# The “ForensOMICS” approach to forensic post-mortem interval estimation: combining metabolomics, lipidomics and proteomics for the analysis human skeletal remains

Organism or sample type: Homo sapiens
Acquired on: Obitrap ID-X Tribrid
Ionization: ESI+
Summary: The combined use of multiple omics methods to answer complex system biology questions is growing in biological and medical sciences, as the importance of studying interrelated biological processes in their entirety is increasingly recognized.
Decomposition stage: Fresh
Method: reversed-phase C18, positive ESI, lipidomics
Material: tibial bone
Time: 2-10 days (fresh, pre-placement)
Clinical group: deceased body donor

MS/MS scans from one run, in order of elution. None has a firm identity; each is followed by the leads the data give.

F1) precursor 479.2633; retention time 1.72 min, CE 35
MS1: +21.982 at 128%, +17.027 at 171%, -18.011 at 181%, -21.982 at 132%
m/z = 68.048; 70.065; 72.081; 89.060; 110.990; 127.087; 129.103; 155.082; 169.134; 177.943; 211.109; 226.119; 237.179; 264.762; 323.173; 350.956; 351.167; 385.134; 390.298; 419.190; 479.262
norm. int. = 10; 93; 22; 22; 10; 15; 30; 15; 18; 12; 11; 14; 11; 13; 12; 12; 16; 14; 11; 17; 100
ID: Fragments with one fitting formula: 169.134 C9H17N2O+, 155.082 C7H11N2O2+, 129.103 C6H13N2O+, 127.087 C6H11N2O+, 89.060 C4H9O2+, 72.081 C4H10N+, 70.065 C4H8N+. Often a marker: 89.060 (polyethylene glycol unit), 70.065 (proline immonium); isomers are possible.

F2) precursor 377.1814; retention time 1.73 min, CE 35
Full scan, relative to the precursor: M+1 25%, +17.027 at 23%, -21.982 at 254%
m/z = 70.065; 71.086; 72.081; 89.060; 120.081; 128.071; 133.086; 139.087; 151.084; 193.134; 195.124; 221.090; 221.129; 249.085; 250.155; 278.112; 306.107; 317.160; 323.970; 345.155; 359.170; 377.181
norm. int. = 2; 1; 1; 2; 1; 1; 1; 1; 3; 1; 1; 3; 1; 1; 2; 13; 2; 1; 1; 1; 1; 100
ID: Best ion formula, uncertain: C16H26N4NaO5+.
Peaks:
70.065 C4H8N+
71.086 C5H11+
72.081 C4H10N+
89.060 C4H9O2+
120.081 C8H10N+
128.071 C6H10NO2+
133.086 C6H13O3+
139.087 C7H11N2O+
151.084 C6H12N2NaO+
193.134 C11H17N2O+
195.124 C9H15N4O+
221.090 C9H14N2NaO3+
221.129 C12H17N2O2+
249.085 C10H14N2NaO4+
250.155 C13H20N3O2+
278.112 C11H17N3NaO4+ loss of C5H9NO
306.107 C12H17N3NaO5+ loss of C4H9N
317.160 C14H22N4NaO3+ loss of C2H4O2
359.170 C16H24N4NaO4+ loss of H2O
377.181 precursor

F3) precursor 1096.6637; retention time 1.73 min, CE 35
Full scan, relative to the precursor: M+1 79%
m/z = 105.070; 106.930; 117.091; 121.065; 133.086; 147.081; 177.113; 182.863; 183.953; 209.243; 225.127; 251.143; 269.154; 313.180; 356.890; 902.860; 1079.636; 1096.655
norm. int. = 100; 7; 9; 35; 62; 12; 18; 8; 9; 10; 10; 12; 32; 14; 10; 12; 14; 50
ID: Mass differences fit NH3 to 1079.636. Fragments with one fitting formula: 133.086 C6H13O3+, 121.065 C8H9O+, 117.091 C6H13O2+, 105.070 C8H9+. Often a marker: 133.086 (polyethylene glycol unit); isomers are possible.
